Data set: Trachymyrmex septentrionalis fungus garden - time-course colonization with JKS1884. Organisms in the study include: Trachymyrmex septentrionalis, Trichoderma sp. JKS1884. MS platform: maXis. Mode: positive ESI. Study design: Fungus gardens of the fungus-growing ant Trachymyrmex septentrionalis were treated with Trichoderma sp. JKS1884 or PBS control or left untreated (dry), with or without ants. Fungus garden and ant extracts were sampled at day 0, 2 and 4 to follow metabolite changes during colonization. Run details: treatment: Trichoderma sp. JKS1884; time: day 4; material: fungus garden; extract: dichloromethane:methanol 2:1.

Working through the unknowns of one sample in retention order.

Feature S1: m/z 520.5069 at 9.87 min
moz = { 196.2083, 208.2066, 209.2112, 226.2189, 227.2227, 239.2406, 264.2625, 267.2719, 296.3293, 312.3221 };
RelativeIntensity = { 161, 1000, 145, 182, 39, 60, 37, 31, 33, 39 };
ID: Ion formula probably C34H66NO2+. This scan alone may not settle the call.
Annotated peaks: 196.2083: C13H26N+; 208.2066: C14H26N+; 226.2189: C14H28NO+

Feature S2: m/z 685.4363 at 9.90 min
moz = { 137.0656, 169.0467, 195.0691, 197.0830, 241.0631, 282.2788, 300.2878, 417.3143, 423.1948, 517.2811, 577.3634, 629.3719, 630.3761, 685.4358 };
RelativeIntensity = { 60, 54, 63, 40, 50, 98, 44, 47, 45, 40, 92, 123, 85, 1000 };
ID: Composition C42H63NaO4P+; not identified further. Another ion of the same compound would help confirm this.

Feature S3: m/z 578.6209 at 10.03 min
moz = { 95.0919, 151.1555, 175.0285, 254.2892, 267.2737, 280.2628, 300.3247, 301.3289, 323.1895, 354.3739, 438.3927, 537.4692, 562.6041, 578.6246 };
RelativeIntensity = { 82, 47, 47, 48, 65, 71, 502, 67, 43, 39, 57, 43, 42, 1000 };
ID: Ion formula probably C39H80NO+.

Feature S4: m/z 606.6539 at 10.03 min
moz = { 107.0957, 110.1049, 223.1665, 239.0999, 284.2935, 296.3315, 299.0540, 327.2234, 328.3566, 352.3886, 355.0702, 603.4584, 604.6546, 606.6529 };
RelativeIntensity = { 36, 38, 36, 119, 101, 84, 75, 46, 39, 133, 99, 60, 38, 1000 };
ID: Reads as siloxane background ion. This scan alone may not settle the call.

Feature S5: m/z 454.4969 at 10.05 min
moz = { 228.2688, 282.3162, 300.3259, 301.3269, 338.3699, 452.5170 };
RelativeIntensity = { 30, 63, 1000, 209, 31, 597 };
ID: Ion formula probably C30H64NO+.
Annotated peaks: 282.3162: C19H40N+; 300.3259: C19H42NO+

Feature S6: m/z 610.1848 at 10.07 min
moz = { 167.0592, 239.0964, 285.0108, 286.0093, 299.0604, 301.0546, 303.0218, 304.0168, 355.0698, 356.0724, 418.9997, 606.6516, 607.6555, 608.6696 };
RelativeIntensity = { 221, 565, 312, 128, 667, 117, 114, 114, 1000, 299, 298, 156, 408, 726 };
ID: Reads as siloxane background ion. This scan alone may not settle the call.

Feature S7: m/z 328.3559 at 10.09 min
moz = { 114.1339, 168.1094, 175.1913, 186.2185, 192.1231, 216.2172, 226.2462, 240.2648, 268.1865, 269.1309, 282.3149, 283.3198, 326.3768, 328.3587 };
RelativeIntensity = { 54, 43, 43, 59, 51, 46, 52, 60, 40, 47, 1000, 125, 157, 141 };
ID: Composition C21H46NO+; not identified further. This scan alone may not settle the call.

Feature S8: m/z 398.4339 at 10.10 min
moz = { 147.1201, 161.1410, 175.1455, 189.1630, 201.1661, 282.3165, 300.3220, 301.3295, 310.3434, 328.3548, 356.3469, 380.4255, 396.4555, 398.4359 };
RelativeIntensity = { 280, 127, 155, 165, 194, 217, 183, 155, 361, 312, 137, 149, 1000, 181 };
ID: Ion formula probably C26H56NO+. This scan alone may not settle the call. Much of the strong signal is not assigned to this ion.

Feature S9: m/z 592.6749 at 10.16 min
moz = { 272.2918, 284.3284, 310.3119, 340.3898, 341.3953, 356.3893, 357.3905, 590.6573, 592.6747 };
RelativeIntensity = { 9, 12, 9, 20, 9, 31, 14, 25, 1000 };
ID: Ion formula probably C41H86N+. This scan alone may not settle the call.

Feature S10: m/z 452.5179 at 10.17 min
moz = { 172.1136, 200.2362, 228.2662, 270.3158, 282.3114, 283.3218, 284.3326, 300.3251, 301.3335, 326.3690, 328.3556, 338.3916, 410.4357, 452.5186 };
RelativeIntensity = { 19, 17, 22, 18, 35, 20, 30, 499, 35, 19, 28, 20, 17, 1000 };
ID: Ion formula probably C31H66N+.

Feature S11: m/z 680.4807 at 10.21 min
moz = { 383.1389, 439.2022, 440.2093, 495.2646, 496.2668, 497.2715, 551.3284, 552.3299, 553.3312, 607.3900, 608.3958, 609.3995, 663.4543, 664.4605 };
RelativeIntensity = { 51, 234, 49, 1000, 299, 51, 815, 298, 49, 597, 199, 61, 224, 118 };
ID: Ion formula probably C42H67NO4P+.

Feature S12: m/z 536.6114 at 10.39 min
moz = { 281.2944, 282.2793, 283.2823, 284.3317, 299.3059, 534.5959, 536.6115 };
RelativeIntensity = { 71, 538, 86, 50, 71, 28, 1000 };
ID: Ion formula probably C37H78N+.

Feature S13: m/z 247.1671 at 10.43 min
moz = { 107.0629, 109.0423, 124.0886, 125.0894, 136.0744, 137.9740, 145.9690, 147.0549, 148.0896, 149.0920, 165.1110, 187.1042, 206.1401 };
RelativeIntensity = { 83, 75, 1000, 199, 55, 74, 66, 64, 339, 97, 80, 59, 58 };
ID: Ion formula probably C12H19N6+. This scan alone may not settle the call.
Annotated peaks: 124.0886: C6H10N3+; 206.1401: C10H16N5+ loss of C2H3N

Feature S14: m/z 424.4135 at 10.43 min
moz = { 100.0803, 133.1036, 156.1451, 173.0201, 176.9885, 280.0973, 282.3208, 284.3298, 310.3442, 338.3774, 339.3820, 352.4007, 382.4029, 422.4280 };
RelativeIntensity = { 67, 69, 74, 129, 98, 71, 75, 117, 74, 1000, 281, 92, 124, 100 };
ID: Ion formula probably C27H54NO2+. This scan alone may not settle the call.

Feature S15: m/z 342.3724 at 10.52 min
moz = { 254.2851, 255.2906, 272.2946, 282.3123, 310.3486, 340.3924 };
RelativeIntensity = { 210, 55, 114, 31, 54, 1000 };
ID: Ion formula probably C22H48NO+. The call may need more than this one scan. Much of the strong signal is not assigned to this ion.

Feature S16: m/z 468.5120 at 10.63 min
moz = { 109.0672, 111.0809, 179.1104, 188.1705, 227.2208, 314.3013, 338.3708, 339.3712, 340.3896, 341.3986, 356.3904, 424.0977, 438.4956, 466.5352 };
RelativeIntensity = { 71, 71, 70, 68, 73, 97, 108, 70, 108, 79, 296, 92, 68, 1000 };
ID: Composition C31H66NO+; not identified further. This scan alone may not settle the call. Much of the strong signal is not assigned to this ion.

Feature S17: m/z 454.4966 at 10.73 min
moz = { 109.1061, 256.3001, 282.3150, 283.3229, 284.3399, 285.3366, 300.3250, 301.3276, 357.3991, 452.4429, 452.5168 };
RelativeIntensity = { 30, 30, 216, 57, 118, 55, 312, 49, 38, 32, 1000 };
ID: Ion formula probably C30H64NO+. This scan alone may not settle the call.

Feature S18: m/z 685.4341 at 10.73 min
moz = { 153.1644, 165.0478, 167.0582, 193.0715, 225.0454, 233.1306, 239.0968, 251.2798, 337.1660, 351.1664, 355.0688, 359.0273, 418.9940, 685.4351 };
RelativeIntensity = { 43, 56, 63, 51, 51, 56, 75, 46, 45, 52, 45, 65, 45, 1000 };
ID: Reads as siloxane background ion. This scan alone may not settle the call.

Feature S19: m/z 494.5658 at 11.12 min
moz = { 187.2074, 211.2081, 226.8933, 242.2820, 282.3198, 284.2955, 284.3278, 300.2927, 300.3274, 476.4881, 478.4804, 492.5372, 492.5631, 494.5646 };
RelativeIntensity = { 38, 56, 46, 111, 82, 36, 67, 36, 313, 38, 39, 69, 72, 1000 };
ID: Ion formula probably C34H72N+.

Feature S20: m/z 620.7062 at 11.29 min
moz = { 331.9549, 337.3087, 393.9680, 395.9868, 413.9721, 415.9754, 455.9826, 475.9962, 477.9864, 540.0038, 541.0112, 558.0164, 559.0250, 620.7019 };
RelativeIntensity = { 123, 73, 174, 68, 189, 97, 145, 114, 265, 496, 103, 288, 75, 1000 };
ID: Reads as inorganic or metal-containing ion.

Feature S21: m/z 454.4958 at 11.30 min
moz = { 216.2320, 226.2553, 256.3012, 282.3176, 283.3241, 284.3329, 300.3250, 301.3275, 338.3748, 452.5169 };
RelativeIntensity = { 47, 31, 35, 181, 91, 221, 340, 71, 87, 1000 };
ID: Ion formula probably C30H64NO+. This scan alone may not settle the call.

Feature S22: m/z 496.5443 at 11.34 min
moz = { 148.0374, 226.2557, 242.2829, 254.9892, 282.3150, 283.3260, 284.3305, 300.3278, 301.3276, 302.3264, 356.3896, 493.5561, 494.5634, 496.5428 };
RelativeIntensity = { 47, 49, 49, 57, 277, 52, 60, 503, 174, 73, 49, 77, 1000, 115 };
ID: Composition C33H70NO+; not identified further. This scan alone may not settle the call.

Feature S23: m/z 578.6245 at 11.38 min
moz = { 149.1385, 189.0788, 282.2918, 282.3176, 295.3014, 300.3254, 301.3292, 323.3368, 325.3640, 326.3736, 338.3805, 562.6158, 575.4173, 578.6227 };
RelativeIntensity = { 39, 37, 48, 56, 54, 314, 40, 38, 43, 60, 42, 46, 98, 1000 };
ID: Ion formula probably C39H80NO+. This scan alone may not settle the call.

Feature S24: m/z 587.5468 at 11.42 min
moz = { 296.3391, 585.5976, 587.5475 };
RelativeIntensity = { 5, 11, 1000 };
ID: Composition C36H72N2NaO2+; not identified further. Another ion of the same compound would help confirm this.

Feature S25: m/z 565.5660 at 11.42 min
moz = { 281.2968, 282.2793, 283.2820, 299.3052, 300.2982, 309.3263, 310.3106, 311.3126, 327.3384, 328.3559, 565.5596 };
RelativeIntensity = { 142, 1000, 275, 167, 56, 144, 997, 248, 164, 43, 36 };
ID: Likely N-[2-(hexadecanoylamino)ethyl]octadecanamide, CCCCCCCCCCCCCCCCCC(=O)NCCNC(=O)CCCCCCCCCCCCCCC or a close isomer (C36H72N2O2, [M+H]+). Class: Fatty Acyls.
Ranked candidates for C36H72N2O2 [M+H]+: N-[2-(hexadecanoylamino)ethyl]octadecanamide, CCCCCCCCCCCCCCCCCC(=O)NCCNC(=O)CCCCCCCCCCCCCCC: 73%; other: 27%
Annotated peaks: 281.2968: C18H37N2+; 282.2793: C18H36NO+; 299.3052: C18H39N2O+; 309.3263: C20H41N2+; 310.3106: C20H40NO+; 327.3384: C20H43N2O+

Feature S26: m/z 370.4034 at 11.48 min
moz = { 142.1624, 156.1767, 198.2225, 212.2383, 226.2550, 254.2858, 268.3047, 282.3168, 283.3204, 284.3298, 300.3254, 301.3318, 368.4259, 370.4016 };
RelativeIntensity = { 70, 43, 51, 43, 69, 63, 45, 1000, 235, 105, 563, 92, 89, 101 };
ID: Ion formula probably C24H52NO+. This scan alone may not settle the call.
Annotated peaks: 198.2225: C13H28N+; 212.2383: C14H30N+; 226.2550: C15H32N+; 254.2858: C17H36N+; 282.3168: C19H40N+ loss of C5H12O

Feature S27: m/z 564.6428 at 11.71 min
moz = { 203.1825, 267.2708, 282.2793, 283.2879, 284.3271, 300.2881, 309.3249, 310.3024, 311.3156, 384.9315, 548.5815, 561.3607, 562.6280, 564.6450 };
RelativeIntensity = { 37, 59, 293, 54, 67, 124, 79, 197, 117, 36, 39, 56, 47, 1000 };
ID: Ion formula probably C39H82N+.

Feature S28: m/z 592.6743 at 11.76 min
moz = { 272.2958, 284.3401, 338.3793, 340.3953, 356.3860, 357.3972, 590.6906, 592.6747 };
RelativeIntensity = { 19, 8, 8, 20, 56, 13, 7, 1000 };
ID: Ion formula probably C41H86N+.

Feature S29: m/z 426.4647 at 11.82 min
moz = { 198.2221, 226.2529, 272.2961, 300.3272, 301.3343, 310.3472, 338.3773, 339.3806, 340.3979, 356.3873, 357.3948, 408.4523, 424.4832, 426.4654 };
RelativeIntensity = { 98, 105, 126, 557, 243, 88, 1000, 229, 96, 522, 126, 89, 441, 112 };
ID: Ion formula probably C28H60NO+. This scan alone may not settle the call.
